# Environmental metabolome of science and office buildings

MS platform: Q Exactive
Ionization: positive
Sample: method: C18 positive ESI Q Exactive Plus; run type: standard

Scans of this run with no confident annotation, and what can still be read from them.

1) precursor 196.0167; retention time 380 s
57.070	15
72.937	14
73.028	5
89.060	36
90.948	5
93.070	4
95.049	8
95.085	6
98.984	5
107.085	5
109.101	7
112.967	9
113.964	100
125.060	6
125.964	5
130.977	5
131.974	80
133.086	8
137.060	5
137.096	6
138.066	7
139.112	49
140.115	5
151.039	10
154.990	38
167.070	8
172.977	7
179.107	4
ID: Reads as iron adduct ion (FeC6H10N3O+). A better scan would help confirm this. Estimated probability 0.72.

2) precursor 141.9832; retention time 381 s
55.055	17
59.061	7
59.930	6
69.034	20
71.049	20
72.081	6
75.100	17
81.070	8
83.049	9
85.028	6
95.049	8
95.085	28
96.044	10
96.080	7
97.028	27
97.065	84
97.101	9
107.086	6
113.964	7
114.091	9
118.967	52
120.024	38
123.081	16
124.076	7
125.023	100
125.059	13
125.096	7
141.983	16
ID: Reads as chromium adduct ion (CrC2H6N2O2+). A better scan would help confirm this. Estimated probability 0.80.

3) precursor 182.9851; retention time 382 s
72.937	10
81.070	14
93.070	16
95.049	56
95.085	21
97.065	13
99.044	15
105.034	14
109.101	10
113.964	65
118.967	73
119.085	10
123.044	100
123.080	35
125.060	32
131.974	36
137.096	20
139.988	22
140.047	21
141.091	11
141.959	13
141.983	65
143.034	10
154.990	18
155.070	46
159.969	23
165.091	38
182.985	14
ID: Likely inorganic or metal-containing ion. A better scan would help confirm this. Estimated probability 0.78.

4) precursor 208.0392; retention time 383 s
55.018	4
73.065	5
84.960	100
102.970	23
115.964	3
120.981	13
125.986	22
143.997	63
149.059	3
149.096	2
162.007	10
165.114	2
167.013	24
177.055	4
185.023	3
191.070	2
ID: Reads as calcium adduct ion (CaC7H10N3O2+). Estimated probability 0.80.

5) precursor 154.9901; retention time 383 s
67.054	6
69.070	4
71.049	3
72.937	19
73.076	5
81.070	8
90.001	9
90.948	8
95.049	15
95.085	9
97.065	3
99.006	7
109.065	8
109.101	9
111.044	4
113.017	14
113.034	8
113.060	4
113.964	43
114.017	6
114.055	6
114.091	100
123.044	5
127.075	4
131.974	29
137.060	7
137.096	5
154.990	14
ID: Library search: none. No confident formula.

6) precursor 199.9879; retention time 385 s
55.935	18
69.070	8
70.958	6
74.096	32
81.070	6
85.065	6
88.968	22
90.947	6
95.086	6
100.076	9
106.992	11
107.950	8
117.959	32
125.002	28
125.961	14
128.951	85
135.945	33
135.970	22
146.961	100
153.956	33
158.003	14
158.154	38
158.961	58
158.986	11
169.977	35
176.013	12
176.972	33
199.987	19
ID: Reads as iron adduct ion (FeC5H8N2O3+). Estimated probability 0.93.

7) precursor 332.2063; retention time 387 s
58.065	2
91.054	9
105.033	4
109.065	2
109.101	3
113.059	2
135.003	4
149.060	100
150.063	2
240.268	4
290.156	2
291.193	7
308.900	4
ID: Ion formula probably C16H30NO6+. The call may need more than this one scan. Estimated probability 0.76.
Peaks: 91.054: C7H7+; 149.060: C9H9O2+

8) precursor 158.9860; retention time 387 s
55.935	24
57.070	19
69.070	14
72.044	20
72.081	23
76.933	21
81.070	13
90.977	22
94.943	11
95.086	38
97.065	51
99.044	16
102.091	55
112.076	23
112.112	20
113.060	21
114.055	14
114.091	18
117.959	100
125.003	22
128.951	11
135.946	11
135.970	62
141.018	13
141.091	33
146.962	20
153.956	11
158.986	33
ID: Likely inorganic or metal-containing ion. A better scan would help confirm this. Estimated probability 0.78.
